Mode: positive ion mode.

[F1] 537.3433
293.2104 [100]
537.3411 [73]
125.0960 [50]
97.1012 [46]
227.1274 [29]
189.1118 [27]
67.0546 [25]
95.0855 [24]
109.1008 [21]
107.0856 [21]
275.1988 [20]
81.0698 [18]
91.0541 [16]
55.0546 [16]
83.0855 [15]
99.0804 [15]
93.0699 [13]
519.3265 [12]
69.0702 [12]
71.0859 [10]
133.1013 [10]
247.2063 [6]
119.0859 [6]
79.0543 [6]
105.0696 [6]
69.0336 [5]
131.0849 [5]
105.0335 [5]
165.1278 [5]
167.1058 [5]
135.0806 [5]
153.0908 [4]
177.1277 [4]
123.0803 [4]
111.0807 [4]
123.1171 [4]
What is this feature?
Low-mass fragments fit 133.1013 C10H13+, 131.0849 C10H11+, 125.0960 C8H13O+, 119.0859 C9H11+, 109.1008 C8H13+, 107.0856 C8H11+, 105.0696 C8H9+, 99.0804 C6H11O+, 97.1012 C7H13+, 95.0855 C7H11+, 93.0699 C7H9+, 91.0541 C7H7+, 83.0855 C6H11+, 81.0698 C6H9+, 79.0543 C6H7+, 71.0859 C5H11+, 69.0702 C5H9+, 69.0336 C4H5O+, 67.0546 C5H7+, 55.0546 C4H7+. Commonly read as 91.0541 (benzyl or tropylium), though other structures fit. Candidate ion formulas, none certain: C30H49O8+ (score 0.17, explains 92%). Retention time: 398 s.

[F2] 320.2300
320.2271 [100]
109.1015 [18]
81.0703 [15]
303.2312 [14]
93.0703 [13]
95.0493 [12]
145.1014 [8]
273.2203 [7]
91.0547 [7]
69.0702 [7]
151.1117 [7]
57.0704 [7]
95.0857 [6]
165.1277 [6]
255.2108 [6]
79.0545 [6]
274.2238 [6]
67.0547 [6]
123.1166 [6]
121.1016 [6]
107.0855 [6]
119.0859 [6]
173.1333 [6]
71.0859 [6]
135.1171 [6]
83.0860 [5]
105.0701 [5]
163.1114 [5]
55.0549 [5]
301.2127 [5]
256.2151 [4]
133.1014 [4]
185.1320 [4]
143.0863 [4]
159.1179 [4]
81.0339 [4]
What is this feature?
Precursor loses CH2O2 to 274.2238, CH2O2 + H2O to 256.2151. Low-mass fragments fit 165.1277 C11H17O+, 151.1117 C10H15O+, 135.1171 C10H15+, 123.1166 C9H15+, 121.1016 C9H13+, 119.0859 C9H11+, 109.1015 C8H13+, 107.0855 C8H11+, 105.0701 C8H9+, 95.0857 C7H11+, 95.0493 C6H7O+, 93.0703 C7H9+, 91.0547 C7H7+, 83.0860 C6H11+, 81.0703 C6H9+, 81.0339 C5H5O+, 79.0545 C6H7+, 71.0859 C5H11+, 69.0702 C5H9+, 67.0547 C5H7+, 57.0704 C4H9+. Commonly read as 91.0547 (benzyl or tropylium), though other structures fit. Retention time: 406 s.

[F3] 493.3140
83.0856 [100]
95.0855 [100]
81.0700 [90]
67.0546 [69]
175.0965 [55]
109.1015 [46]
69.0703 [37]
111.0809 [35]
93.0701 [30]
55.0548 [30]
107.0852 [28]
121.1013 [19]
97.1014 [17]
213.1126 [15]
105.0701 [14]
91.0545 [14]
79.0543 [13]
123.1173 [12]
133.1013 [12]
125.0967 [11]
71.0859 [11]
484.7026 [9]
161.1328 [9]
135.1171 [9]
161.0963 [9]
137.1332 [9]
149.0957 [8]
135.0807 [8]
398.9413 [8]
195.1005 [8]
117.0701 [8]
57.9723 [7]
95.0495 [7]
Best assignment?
Low-mass fragments fit 161.1328 C12H17+, 149.0957 C10H13O+, 135.1171 C10H15+, 135.0807 C9H11O+, 133.1013 C10H13+, 123.1173 C9H15+, 121.1013 C9H13+, 117.0701 C9H9+, 111.0809 C7H11O+, 109.1015 C8H13+, 107.0852 C8H11+, 105.0701 C8H9+, 97.1014 C7H13+, 95.0855 C7H11+, 95.0495 C6H7O+, 93.0701 C7H9+, 91.0545 C7H7+, 83.0856 C6H11+, 81.0700 C6H9+, 79.0543 C6H7+, 71.0859 C5H11+, 69.0703 C5H9+, 67.0546 C5H7+, 55.0548 C4H7+. Candidate ion formulas, none certain: C28H45O7+ (score 0.24, explains 97%). Retention time: 407 s.

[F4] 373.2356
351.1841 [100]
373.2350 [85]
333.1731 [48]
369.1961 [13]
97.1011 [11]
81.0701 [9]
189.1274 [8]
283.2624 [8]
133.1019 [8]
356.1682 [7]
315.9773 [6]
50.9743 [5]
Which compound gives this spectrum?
Low-mass fragments fit 97.1011 C7H13+, 81.0701 C6H9+. Retention time: 393 s.

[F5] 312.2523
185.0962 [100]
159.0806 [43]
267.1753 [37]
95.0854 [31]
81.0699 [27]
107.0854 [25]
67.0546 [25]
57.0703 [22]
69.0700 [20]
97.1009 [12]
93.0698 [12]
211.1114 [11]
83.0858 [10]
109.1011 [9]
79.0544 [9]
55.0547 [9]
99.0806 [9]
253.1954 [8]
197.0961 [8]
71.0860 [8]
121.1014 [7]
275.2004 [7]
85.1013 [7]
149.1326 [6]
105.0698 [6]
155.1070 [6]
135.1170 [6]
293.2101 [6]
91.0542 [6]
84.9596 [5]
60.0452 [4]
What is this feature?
Likely formula C18H30O3 ([M+NH4]+, ion C18H34NO3+). Retention time: 405 s.
Peak assignments: m/z 159.0806 C11H11O+; m/z 155.1070 C9H15O2+; m/z 149.1326 C11H17+; m/z 135.1170 C10H15+; m/z 121.1014 C9H13+; m/z 109.1011 C8H13+; m/z 107.0854 C8H11+; m/z 105.0698 C8H9+; m/z 99.0806 C6H11O+; m/z 97.1009 C7H13+; m/z 95.0854 C7H11+; m/z 93.0698 C7H9+; m/z 91.0542 C7H7+; m/z 85.1013 C6H13+; m/z 83.0858 C6H11+; m/z 81.0699 C6H9+; m/z 79.0544 C6H7+; m/z 71.0860 C5H11+; m/z 69.0700 C5H9+; m/z 67.0546 C5H7+; m/z 57.0703 C4H9+; m/z 55.0547 C4H7+

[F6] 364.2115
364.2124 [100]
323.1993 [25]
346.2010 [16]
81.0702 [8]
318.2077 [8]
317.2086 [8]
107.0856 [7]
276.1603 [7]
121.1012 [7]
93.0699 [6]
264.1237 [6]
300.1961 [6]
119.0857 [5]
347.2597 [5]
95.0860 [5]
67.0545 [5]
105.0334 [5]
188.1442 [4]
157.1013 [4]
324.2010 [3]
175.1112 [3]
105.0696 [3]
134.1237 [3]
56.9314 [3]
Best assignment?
Ion formula C20H30NO5+; adduct and structure open. Retention time: 381 s.
Peak assignments: m/z 364.2124 C20H30NO5+ precursor; m/z 346.2010 C20H28NO4+; m/z 300.1961 C19H26NO2+; m/z 276.1603 C16H22NO3+; m/z 264.1237 C14H18NO4+; m/z 188.1442 C13H18N+; m/z 175.1112 C12H15O+; m/z 157.1013 C12H13+; m/z 121.1012 C9H13+; m/z 119.0857 C9H11+; m/z 107.0856 C8H11+; m/z 105.0696 C8H9+; m/z 105.0334 C7H5O+; m/z 95.0860 C7H11+; m/z 93.0699 C7H9+; m/z 81.0702 C6H9+; m/z 67.0545 C5H7+

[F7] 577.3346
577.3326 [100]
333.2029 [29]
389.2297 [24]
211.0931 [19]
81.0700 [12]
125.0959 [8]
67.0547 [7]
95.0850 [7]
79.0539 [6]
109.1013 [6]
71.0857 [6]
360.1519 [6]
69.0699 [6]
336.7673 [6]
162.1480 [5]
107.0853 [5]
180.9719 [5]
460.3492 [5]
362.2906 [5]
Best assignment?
Best ion formula, uncertain: C30H50NaO9+. Retention time: 392 s.
Peak assignments: m/z 577.3326 C30H50NaO9+ precursor; m/z 389.2297 C21H34NaO5+; m/z 333.2029 C18H30NaO4+; m/z 211.0931 C9H16NaO4+; m/z 125.0959 C8H13O+; m/z 109.1013 C8H13+; m/z 107.0853 C8H11+; m/z 95.0850 C7H11+; m/z 81.0700 C6H9+; m/z 79.0539 C6H7+; m/z 71.0857 C5H11+; m/z 69.0699 C5H9+; m/z 67.0547 C5H7+

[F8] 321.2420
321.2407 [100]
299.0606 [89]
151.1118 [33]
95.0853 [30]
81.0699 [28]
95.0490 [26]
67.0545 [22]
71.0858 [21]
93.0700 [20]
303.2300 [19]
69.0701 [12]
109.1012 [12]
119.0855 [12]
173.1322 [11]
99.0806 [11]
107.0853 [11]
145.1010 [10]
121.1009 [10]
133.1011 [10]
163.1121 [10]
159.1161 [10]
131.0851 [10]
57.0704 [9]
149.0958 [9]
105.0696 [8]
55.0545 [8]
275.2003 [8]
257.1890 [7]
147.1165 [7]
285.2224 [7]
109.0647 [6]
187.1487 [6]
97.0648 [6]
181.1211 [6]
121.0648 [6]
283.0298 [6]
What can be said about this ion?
Ion formula C20H33O3+; adduct and structure open. Retention time: 405 s.
Peak assignments: m/z 321.2407 C20H33O3+ precursor; m/z 275.2003 C18H27O2+; m/z 257.1890 C18H25O+; m/z 187.1487 C14H19+; m/z 173.1322 C13H17+; m/z 163.1121 C11H15O+; m/z 159.1161 C12H15+; m/z 151.1118 C10H15O+; m/z 149.0958 C10H13O+; m/z 147.1165 C11H15+; m/z 145.1010 C11H13+; m/z 133.1011 C10H13+; m/z 131.0851 C10H11+; m/z 121.1009 C9H13+; m/z 121.0648 C8H9O+; m/z 119.0855 C9H11+; m/z 109.1012 C8H13+; m/z 109.0647 C7H9O+; m/z 107.0853 C8H11+; m/z 105.0696 C8H9+; m/z 99.0806 C6H11O+; m/z 97.0648 C6H9O+; m/z 95.0853 C7H11+; m/z 95.0490 C6H7O+; m/z 93.0700 C7H9+; m/z 81.0699 C6H9+; m/z 71.0858 C5H11+; m/z 69.0701 C5H9+; m/z 67.0545 C5H7+; m/z 57.0704 C4H9+; m/z 55.0545 C4H7+

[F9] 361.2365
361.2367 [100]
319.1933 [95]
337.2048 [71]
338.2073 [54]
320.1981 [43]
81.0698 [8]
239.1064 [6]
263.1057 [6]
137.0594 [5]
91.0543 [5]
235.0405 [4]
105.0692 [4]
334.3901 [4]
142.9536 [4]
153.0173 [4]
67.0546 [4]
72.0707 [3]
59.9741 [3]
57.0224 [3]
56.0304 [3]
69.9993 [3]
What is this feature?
Low-mass fragments fit 91.0543 C7H7+, 81.0698 C6H9+. Retention time: 402 s.

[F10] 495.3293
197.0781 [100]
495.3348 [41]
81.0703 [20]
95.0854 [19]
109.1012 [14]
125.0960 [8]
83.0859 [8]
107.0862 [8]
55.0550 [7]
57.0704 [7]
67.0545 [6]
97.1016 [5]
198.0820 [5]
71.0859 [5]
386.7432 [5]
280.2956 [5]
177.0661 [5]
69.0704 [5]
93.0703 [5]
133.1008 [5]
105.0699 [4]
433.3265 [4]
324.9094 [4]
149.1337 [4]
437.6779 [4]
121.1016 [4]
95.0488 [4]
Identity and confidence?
Low-mass fragments fit 125.0960 C8H13O+, 109.1012 C8H13+, 97.1016 C7H13+, 95.0854 C7H11+, 83.0859 C6H11+, 81.0703 C6H9+, 71.0859 C5H11+, 67.0545 C5H7+, 57.0704 C4H9+. Retention time: 399 s.

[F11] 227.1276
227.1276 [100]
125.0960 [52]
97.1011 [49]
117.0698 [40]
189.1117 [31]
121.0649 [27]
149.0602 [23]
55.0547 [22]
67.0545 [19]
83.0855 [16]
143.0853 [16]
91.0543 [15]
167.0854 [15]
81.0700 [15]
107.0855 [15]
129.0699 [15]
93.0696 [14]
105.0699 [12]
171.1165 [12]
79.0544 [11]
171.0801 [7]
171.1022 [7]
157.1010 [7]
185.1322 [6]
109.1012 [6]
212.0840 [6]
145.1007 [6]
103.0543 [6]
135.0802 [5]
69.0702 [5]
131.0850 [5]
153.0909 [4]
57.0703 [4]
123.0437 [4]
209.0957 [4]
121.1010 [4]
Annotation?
Best ion formula, uncertain: C12H19O4+. The call may need more than this one scan. Retention time: 390 s.
Peak assignments: m/z 227.1276 C12H19O4+ precursor; m/z 189.1117 C9H17O4+; m/z 171.1022 C9H15O3+; m/z 153.0909 C9H13O2+; m/z 149.0602 C9H9O2+; m/z 145.1007 C11H13+; m/z 143.0853 C11H11+; m/z 135.0802 C9H11O+; m/z 131.0850 C10H11+; m/z 129.0699 C10H9+; m/z 125.0960 C8H13O+; m/z 123.0437 C7H7O2+; m/z 121.1010 C9H13+; m/z 121.0649 C8H9O+; m/z 117.0698 C9H9+; m/z 109.1012 C8H13+; m/z 107.0855 C8H11+; m/z 105.0699 C8H9+; m/z 103.0543 C8H7+; m/z 97.1011 C7H13+; m/z 93.0696 C7H9+; m/z 91.0543 C7H7+; m/z 83.0855 C6H11+; m/z 81.0700 C6H9+; m/z 79.0544 C6H7+; m/z 69.0702 C5H9+; m/z 67.0545 C5H7+; m/z 57.0703 C4H9+; m/z 55.0547 C4H7+

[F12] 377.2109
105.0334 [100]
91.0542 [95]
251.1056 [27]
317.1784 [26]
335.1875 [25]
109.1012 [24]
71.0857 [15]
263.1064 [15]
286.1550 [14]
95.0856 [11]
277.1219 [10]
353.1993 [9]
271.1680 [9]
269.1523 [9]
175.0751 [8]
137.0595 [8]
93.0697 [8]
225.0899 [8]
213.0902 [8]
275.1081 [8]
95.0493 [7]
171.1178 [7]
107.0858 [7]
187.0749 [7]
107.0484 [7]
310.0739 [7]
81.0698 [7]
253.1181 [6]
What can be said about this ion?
Likely formula C25H28O3 ([M+H]+, ion C25H29O3+). Retention time: 378 s.
Peak assignments: m/z 277.1219 C19H17O2+; m/z 263.1064 C18H15O2+; m/z 251.1056 C17H15O2+; m/z 213.0902 C14H13O2+; m/z 187.0749 C12H11O2+; m/z 175.0751 C11H11O2+; m/z 171.1178 C13H15+; m/z 137.0595 C8H9O2+; m/z 109.1012 C8H13+; m/z 107.0858 C8H11+; m/z 107.0484 C7H7O+; m/z 105.0334 C7H5O+; m/z 95.0856 C7H11+; m/z 95.0493 C6H7O+; m/z 93.0697 C7H9+; m/z 91.0542 C7H7+; m/z 81.0698 C6H9+; m/z 71.0857 C5H11+
Candidates for C25H28O3 [M+H]+, with the chance of each: CC12CCC3c4c(cc(O)cc4C(=O)c4ccccc4)CCC3C1CCC2O 0.12; CC12CC3c4ccc(OC(=O)c5ccccc5)cc4CCC3CC1CCC2O 0.10; CC12CCC3c4ccc(OC(=O)c5ccccc5)cc4CCC3C1CC(O)C2 0.06; estradiol benzoate, CC12CCC3c4ccc(OC(=O)c5ccccc5)cc4CCC3C1CCC2O 0.05; not listed 0.67

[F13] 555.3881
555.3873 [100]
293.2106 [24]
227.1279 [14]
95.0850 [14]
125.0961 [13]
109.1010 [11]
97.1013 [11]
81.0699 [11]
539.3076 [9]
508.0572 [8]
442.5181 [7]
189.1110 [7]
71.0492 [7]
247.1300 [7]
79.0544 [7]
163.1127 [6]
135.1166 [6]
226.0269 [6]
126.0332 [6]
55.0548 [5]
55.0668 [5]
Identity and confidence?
Low-mass fragments fit 135.1166 C10H15+, 125.0961 C8H13O+, 109.1010 C8H13+, 97.1013 C7H13+, 95.0850 C7H11+, 81.0699 C6H9+, 79.0544 C6H7+, 71.0492 C4H7O+. Retention time: 390 s.

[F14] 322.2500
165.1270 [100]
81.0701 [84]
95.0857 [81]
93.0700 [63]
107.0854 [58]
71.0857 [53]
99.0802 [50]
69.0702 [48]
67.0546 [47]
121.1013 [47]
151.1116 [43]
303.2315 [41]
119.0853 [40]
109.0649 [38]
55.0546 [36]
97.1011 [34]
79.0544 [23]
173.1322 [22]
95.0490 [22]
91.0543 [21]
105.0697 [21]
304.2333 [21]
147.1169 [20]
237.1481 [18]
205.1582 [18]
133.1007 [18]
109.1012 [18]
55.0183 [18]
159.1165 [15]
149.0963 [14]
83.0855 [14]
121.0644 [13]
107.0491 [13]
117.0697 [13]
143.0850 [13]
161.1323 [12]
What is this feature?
Candidate ion formulas, none certain: C16H37NO3P+ (score 0.65, explains 100%). Under C16H37NO3P+: peaks explained: 173.1322 C13H17+, 161.1323 C12H17+, 159.1165 C12H15+, 147.1169 C11H15+, 133.1007 C10H13+, 121.1013 C9H13+, 119.0853 C9H11+, 117.0697 C9H9+, 109.1012 C8H13+, 107.0854 C8H11+, 105.0697 C8H9+, 97.1011 C7H13+, 95.0857 C7H11+, 93.0700 C7H9+, 91.0543 C7H7+, 83.0855 C6H11+, 81.0701 C6H9+, 79.0544 C6H7+, 71.0857 C5H11+, 69.0702 C5H9+, 67.0546 C5H7+, 55.0546 C4H7+. Retention time: 386 s.

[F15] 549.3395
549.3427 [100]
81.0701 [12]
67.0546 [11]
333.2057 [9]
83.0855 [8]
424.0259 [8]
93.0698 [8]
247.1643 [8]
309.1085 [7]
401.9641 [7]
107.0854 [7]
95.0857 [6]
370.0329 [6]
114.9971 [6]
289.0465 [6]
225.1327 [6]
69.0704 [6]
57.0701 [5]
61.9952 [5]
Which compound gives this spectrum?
Best ion formula, uncertain: C26H54KO9+. Another ion of the same compound would help confirm this. Retention time: 388 s.
Peak assignments: m/z 549.3427 C26H54KO9+ precursor; m/z 225.1327 C9H21O6+; m/z 107.0854 C8H11+; m/z 95.0857 C7H11+; m/z 93.0698 C7H9+; m/z 83.0855 C6H11+; m/z 81.0701 C6H9+; m/z 69.0704 C5H9+; m/z 67.0546 C5H7+; m/z 57.0701 C4H9+

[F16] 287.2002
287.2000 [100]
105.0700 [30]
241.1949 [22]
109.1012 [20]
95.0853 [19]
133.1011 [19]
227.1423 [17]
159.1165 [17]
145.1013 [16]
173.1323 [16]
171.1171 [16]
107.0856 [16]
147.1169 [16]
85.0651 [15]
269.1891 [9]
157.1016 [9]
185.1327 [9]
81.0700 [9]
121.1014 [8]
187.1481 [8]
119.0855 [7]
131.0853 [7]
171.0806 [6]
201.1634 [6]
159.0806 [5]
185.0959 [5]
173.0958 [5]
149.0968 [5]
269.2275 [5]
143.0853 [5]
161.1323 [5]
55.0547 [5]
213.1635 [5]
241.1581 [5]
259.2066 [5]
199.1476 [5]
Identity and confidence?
Ion formula C19H27O2+; adduct and structure open. A better scan would help confirm this. Retention time: 397 s.
Peak assignments: m/z 287.2000 C19H27O2+ precursor; m/z 269.1891 C19H25O+; m/z 241.1949 C18H25+; m/z 241.1581 C17H21O+; m/z 227.1423 C16H19O+; m/z 213.1635 C16H21+; m/z 201.1634 C15H21+; m/z 199.1476 C15H19+; m/z 187.1481 C14H19+; m/z 185.1327 C14H17+; m/z 185.0959 C13H13O+; m/z 173.1323 C13H17+; m/z 173.0958 C12H13O+; m/z 171.1171 C13H15+; m/z 171.0806 C12H11O+; m/z 161.1323 C12H17+; m/z 159.1165 C12H15+; m/z 159.0806 C11H11O+; m/z 157.1016 C12H13+; m/z 149.0968 C10H13O+; m/z 147.1169 C11H15+; m/z 145.1013 C11H13+; m/z 143.0853 C11H11+; m/z 133.1011 C10H13+; m/z 131.0853 C10H11+; m/z 121.1014 C9H13+; m/z 119.0855 C9H11+; m/z 109.1012 C8H13+; m/z 107.0856 C8H11+; m/z 105.0700 C8H9+; m/z 95.0853 C7H11+; m/z 85.0651 C5H9O+; m/z 81.0700 C6H9+; m/z 55.0547 C4H7+

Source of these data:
Source given for the study: C57BL/6N
Mass spectrometer: Q Exactive
Material: rodent bedding
Latitude and longitude as deposited: 42.06 N, 87.67 W
Time: surgery
Method: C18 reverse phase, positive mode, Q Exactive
Extract: methanol-water (1:1)
Data set: ONR Primary - Stool
